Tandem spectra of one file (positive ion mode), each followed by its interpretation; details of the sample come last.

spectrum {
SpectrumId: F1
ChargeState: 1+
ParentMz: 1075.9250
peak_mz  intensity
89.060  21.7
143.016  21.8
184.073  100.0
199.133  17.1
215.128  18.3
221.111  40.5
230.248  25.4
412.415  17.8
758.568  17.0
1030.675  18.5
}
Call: By mass alone: 89.060 C4H9O2+. Commonly read as 89.060 (polyethylene glycol unit), though other structures fit. Formula: undetermined. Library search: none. Collision energy 25.

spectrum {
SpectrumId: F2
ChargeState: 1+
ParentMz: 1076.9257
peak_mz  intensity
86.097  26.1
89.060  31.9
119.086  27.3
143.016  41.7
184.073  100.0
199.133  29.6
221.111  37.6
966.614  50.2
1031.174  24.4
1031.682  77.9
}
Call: By mass alone: 89.060 C4H9O2+, 86.097 C5H12N+. Commonly read as 89.060 (polyethylene glycol unit), though other structures fit. Formula: undetermined. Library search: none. Collision energy 25.

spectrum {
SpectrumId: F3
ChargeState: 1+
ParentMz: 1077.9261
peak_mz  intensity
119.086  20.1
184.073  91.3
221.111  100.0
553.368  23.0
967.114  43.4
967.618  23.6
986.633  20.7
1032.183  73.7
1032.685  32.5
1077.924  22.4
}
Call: Formula: undetermined. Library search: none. Collision energy 25.

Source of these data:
Sample origin: Mus musculus
MS platform: Thermo Q Exactive Plus Orbitrap
Material: liver
Treatment: 500 nm polystyrene microplastic
Dose: 100 mg/kg body weight weekly
Time: 12 weeks
Sample: condition: 500 nm; sample source: Liver
Dataset: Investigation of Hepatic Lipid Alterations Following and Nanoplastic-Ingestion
